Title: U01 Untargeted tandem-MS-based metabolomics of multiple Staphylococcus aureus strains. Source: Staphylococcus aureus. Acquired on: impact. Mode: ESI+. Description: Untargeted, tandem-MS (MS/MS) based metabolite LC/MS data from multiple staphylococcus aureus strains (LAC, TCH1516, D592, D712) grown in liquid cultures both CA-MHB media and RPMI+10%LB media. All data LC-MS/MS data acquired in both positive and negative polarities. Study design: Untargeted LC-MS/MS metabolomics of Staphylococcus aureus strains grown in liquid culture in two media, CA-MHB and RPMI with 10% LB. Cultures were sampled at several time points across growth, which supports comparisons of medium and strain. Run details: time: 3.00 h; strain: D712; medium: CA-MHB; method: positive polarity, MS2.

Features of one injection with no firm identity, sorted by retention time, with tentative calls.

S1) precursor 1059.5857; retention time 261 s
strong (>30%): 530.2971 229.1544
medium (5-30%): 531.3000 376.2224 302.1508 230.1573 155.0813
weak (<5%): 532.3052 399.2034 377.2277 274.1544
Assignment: Ion formula C54H79N10O12+; adduct and structure open.

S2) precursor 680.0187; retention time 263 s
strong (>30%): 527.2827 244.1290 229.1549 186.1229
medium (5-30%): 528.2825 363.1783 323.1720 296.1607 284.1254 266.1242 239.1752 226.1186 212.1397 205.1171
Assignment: No formula scored well. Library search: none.

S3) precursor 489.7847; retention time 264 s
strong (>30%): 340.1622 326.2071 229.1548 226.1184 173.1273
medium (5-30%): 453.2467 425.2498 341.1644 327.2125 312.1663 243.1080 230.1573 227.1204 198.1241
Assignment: No formula scored well. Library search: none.

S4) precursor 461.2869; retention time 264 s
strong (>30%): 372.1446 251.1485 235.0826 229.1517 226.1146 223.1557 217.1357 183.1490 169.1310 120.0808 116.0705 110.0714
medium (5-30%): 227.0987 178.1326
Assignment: Low-mass fragments fit 120.0808 C8H10N+, 116.0705 C5H10NO2+. Commonly read as 120.0808 (phenylalanine immonium), though other structures fit. No formula scored well. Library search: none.

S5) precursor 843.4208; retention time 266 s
strong (>30%): 843.4203 [C38H60N8NaO12+ precursor]
weak (<5%): 745.3568 744.3533 607.3076 603.3461 550.2860 438.2047 437.2023 409.2082 344.1815 338.1349 272.1599 215.1386 169.1329 [C9H17N2O+]
Assignment: C38H60N8NaO12+; most likely C38H60N8O12 as [M+Na]+. No structure assigned. This ion alone may not settle the call. Confidence 0.87.

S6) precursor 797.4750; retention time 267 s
strong (>30%): 797.4752 [C37H65N8O11+ precursor] 567.3136 230.1131
medium (5-30%): 698.4074 [C32H56N7O10+ (C5H9NO lost)] 680.3967 468.2455 467.2491 439.2577 438.2711 354.1656 339.2018 325.1882 226.1183 [C10H16N3O3+] 197.1278 [C10H17N2O2+]
Assignment: Ion formula probably C37H65N8O11+. Confidence 0.62.

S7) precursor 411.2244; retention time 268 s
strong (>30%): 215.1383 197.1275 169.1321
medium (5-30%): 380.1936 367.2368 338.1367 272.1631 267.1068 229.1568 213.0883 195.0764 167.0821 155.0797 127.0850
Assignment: No formula scored well. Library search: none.

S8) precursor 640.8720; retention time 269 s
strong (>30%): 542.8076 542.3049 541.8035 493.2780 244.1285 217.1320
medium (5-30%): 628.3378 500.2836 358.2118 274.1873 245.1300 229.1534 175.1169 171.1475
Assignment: No formula scored well. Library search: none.

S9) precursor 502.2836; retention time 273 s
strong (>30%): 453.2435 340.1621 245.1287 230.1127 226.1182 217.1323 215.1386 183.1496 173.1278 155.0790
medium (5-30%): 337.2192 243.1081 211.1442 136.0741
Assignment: No formula scored well. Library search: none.

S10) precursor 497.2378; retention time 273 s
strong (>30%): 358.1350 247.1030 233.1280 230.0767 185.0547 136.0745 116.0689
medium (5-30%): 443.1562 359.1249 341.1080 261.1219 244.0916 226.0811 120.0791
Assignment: Low-mass fragments fit 116.0689 C5H10NO2+. No formula scored well. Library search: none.

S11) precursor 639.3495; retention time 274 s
strong (>30%): 639.3500 [C33H47N6O7+ precursor] 257.1283 [C15H17N2O2+] 229.1332 [C14H17N2O+] 201.1380 [C13H17N2+] 132.0797 [C9H10N+]
medium (5-30%): 427.2583 411.2003 [C22H27N4O4+] 395.2281 310.2116 [C16H28N3O3+] 258.1325 227.1028 211.1444 [C11H19N2O2+] 202.1409 197.1275 [C10H17N2O2+]
Assignment: C33H47N6O7+; most likely C33H46N6O7 as [M+H]+. No structure assigned. Confidence 0.79.

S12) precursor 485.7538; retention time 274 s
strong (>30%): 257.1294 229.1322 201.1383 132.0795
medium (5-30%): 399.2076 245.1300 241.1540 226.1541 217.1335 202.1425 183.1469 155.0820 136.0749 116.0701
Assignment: Low-mass fragments fit 116.0701 C5H10NO2+. No formula scored well. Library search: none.

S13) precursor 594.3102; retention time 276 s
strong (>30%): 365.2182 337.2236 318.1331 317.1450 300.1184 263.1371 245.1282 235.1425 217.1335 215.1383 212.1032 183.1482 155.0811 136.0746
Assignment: No formula scored well. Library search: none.

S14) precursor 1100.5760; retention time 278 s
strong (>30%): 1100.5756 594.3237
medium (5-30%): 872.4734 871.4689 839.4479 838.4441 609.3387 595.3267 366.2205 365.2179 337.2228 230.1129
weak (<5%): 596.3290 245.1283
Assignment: Ion formula C55H78N11O13+; adduct and structure open. Confidence 0.98.

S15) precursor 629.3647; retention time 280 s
strong (>30%): 328.2231 229.1554 [C11H21N2O3+] 211.1434 [C11H19N2O2+] 183.1481 [C10H19N2O+] 155.0806 [C7H11N2O2+]
medium (5-30%): 629.3616 [C32H49N6O7+ precursor] 329.2259 302.1526 [C21H20NO+] 284.1376 [C16H18N3O2+] 245.1262 [C14H17N2O2+] 231.1704 [C11H23N2O3+] 217.1327 [C13H17N2O+] 184.1512 127.0847
Assignment: Tentatively CCC(C)C(NC(=O)C1CCCN1C(=O)C(Cc1ccccc1)NC(=O)C1CCCN1C(=O)CN)C(=O)NC(C(=O)O)C(C)C or a related isomer (C32H48N6O7, [M+H]+). Class: Polypeptides. Confidence 0.52.
Possible structures for C32H48N6O7 [M+H]+ (probability): 0.42 CCC(C)C(NC(=O)C1CCCN1C(=O)C(Cc1ccccc1)NC(=O)C1CCCN1C(=O)CN)C(=O)NC(C(=O)O)C(C)C; 0.07 CC(C)CC(NC(=O)C1CCCN1C(=O)C(Cc1ccccc1)NC(=O)C1CCCN1C(=O)CN)C(=O)NC(C(=O)O)C(C)C (in silico); 0.51 other

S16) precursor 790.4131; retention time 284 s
strong (>30%): 790.4122 [C41H56N7O9+ precursor] 383.2286 229.1546 [C11H21N2O3+]
medium (5-30%): 530.2969 408.1907 384.2308 286.1765 261.1240 245.1266 [C14H17N2O2+] 233.1278 [C13H17N2O2+] 217.1313 155.0805 [C7H11N2O2+] 136.0741 [C8H10NO+] 120.0788
Assignment: Likely CCC(C)C(NC(=O)C1CCCN1C(=O)CNC(=O)C1CCCN1C(=O)C(Cc1ccccc1)NC(=O)C1CCCN1C(=O)C(N)Cc1ccc(O)cc1)C(=O)O or a close isomer (C41H55N7O9, [M+H]+). Confidence 0.72.
Possible structures for C41H55N7O9 [M+H]+ (probability): 0.72 CCC(C)C(NC(=O)C1CCCN1C(=O)CNC(=O)C1CCCN1C(=O)C(Cc1ccccc1)NC(=O)C1CCCN1C(=O)C(N)Cc1ccc(O)cc1)C(=O)O; 0.28 other

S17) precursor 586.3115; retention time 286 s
strong (>30%): 365.2226 [C23H29N2O2+] 337.2222 301.1512 284.1237 [C12H18N3O5+] 252.1348 245.1299 [C19H17+] 235.1428 [C13H19N2O2+] 217.1329 [C13H17N2O+] 212.1016 [C9H14N3O3+] 204.0978 [C7H14N3O4+] 183.1480 [C10H19N2O+] 155.0800 [C7H11N2O2+] 136.0749 [C8H10NO+]
medium (5-30%): 399.2044 [C14H31N4O9+]
Assignment: Ion formula probably C26H44N5O10+. The call may need more than this one scan. Confidence 0.57.

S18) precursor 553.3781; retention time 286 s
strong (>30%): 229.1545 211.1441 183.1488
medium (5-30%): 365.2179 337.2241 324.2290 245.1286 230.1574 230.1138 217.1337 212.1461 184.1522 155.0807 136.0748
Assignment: C28H50N5O6+; most likely C28H49N5O6 as [M+H]+. No structure assigned. What was isolated is the M+1 isotope of that ion. Confidence 0.84.

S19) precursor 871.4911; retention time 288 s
strong (>30%): 588.3026 344.1818
medium (5-30%): 871.4911 [C43H67N8O11+ precursor] 659.3403 589.3060 528.3171 500.3221 345.1860 316.1657 284.1974 245.1284 227.1019 217.1323 [C13H17N2O+] 213.1597 [C11H21N2O2+]
Assignment: C43H67N8O11+; most likely C43H66N8O11 as [M+H]+. No structure assigned. Confidence 0.76.

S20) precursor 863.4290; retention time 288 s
strong (>30%): 863.4270 [C43H59N8O11+ precursor] 548.2725 326.1705 227.1032
medium (5-30%): 695.3423 641.3300 613.3312 549.2731 542.2611 473.2386 316.1644 [C17H22N3O3+] 245.1268 [C14H17N2O2+] 169.0965 [C8H13N2O2+] 120.0797 [C8H10N+]
Assignment: C43H59N8O11+; most likely C43H58N8O11 as [M+H]+. No structure assigned. Confidence 0.77.

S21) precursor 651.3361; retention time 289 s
strong (>30%): 229.1544 [C11H21N2O3+] 212.1024 [C9H14N3O3+]
medium (5-30%): 441.2535 440.2497 309.1431 244.1268 230.1573 230.1134 [C9H16N3O4+] 201.1232 [C9H17N2O3+] 184.1050 167.0797 [C8H11N2O2+]
weak (<5%): 343.2007 [C20H27N2O3+] 326.1706 213.1059
Assignment: C30H47N6O10+; most likely C30H46N6O10 as [M+H]+. No structure assigned. A better scan would help confirm this. Confidence 0.88.

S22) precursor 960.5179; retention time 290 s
strong (>30%): 960.5180 [C49H70N9O11+ precursor] 698.3873 454.2661
medium (5-30%): 699.3884 455.2695 399.2006 365.2187 360.1910 357.2124 337.2223 300.1904 263.1396 245.1274 [C14H17N2O2+] 217.1319 [C13H17N2O+]
Assignment: C49H70N9O11+; most likely C49H69N9O11 as [M+H]+. No structure assigned. Confidence 0.87.

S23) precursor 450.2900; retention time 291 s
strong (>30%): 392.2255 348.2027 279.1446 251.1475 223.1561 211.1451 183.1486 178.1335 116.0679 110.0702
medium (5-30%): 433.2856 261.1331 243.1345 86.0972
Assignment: Low-mass fragments fit 86.0972 C5H12N+. Commonly read as 86.0972 (leucine or isoleucine immonium), though other structures fit. No formula scored well. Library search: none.

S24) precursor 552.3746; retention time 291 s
strong (>30%): 229.1545 [C11H21N2O3+] 211.1444 [C11H19N2O2+] 183.1488 [C10H19N2O+]
medium (5-30%): 552.3729 [C28H50N5O6+ precursor] 365.2190 [C18H29N4O4+] 337.2228 [C17H29N4O3+] 324.2269 [C17H30N3O3+] 245.1267 [C14H17N2O2+] 231.0981 [C9H15N2O5+] 230.1558 217.1346 212.1495 155.0802 [C7H11N2O2+] 116.0687
Assignment: C28H50N5O6+; most likely C28H49N5O6 as [M+H]+. No structure assigned. Confidence 0.88.
Possible structures for C28H49N5O6 [M+H]+ (probability): 0.11 CC(C)CC(N)C(=O)N1CCCC1C(=O)NC(CC(C)C)C(=O)N1CCCC1C(=O)NC(CC(C)C)C(=O)O; 0.04 CCC(C)C(N)C(=O)N1CCCC1C(=O)NC(C(=O)N1CCCC1C(=O)NC(C(=O)O)C(C)CC)C(C)CC (in silico); 0.85 other

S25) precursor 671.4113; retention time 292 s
strong (>30%): 473.2752 [C25H37N4O5+]
medium (5-30%): 474.2775 376.2227 360.1911 279.1684 [C15H23N2O3+] 245.1275 [C14H17N2O2+] 217.1326 [C13H17N2O+] 195.1124 [C10H15N2O2+]
weak (<5%): 475.2808 377.2261 342.1799 229.1548 [C11H21N2O3+] 126.0536 120.0796 [C8H10N+]
Assignment: Tentatively CC(C)CC(NC(=O)C(Cc1ccccc1)NC(=O)C1CCCN1C(=O)C1CCCN1C(=O)C(NC(=O)C(N)C(C)C)C(C)C)C(=O)O or a related isomer (C35H54N6O7, [M+H]+). Class: Polypeptides. Confidence 0.58.
Possible structures for C35H54N6O7 [M+H]+ (probability): 0.58 CC(C)CC(NC(=O)C(Cc1ccccc1)NC(=O)C1CCCN1C(=O)C1CCCN1C(=O)C(NC(=O)C(N)C(C)C)C(C)C)C(=O)O; 0.05 CCC(C)C(NC(=O)C(Cc1ccccc1)NC(=O)C1CCCN1C(=O)C1CCCN1C(=O)C(NC(=O)C(N)C(C)C)C(C)C)C(=O)O (in silico); 0.37 other

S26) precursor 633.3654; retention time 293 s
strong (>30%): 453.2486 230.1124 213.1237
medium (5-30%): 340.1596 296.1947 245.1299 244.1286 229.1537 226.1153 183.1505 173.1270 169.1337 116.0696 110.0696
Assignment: Low-mass fragments fit 169.1337 C9H17N2O+, 116.0696 C5H10NO2+. No formula scored well. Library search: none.

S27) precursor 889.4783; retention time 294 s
strong (>30%): 889.4783 [C46H65N8O10+ precursor] 627.3474 383.2275
medium (5-30%): 628.3503 399.2018 384.2302 360.1908 286.1754 263.1379 [C14H19N2O3+] 245.1276 [C14H17N2O2+] 229.1537 [C11H21N2O3+] 217.1328 [C13H17N2O+]
weak (<5%): 530.2959 235.1434
Assignment: Tentatively CCC(C)C(NC(=O)C1CCCN1C(=O)CNC(=O)C1CCCN1C(=O)C(Cc1ccccc1)NC(=O)C1CCCN1C(=O)C(Cc1ccc(O)cc1)NC(=O)C(N)C(C)C)C(=O)O or a related isomer (C46H64N8O10, [M+H]+). Class: Carboxylic acids and derivatives. Confidence 0.51.
Possible structures for C46H64N8O10 [M+H]+ (probability): 0.38 CCC(C)C(NC(=O)C1CCCN1C(=O)CNC(=O)C1CCCN1C(=O)C(Cc1ccccc1)NC(=O)C1CCCN1C(=O)C(Cc1ccc(O)cc1)NC(=O)C(N)C(C)C)C(=O)O; 0.62 other

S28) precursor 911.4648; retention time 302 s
strong (>30%): 911.4641 [C46H64N8NaO10+ precursor]
weak (<5%): 852.4814 799.3925 798.3751 440.2468 428.2187 358.2161 245.1294 244.1303 229.1548 217.1187 215.1406 212.1015 [C9H14N3O3+] 211.1417
Assignment: C46H64N8NaO10+; most likely C46H64N8O10 as [M+Na]+. No structure assigned. Class: Carboxylic acids and derivatives. This ion alone may not settle the call. Confidence 0.86.

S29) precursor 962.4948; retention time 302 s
strong (>30%): 962.4979 [C48H68N9O12+ precursor] 792.3900 548.2723 326.1699
medium (5-30%): 793.3985 740.3987 570.2874 549.2739 471.2257 245.1285 229.1544 [C11H21N2O3+] 227.1049 [C15H15O2+] 217.1324 [C13H17N2O+] 213.1213
Assignment: C48H68N9O12+; most likely C48H67N9O12 as [M+H]+. No structure assigned. Confidence 0.82.
Possible structures for C48H67N9O12 [M+H]+ (probability): 0.14 CC(NC(=O)C(N)C(C)C)C(=O)N1CCCC1C(=O)NC(Cc1ccccc1)C(=O)N1CCCC1C(=O)NC(CCC(=O)O)C(=O)NC(C(=O)NC(Cc1ccccc1)C(=O)NCC(=O)O)C(C)C (in silico); 0.86 other
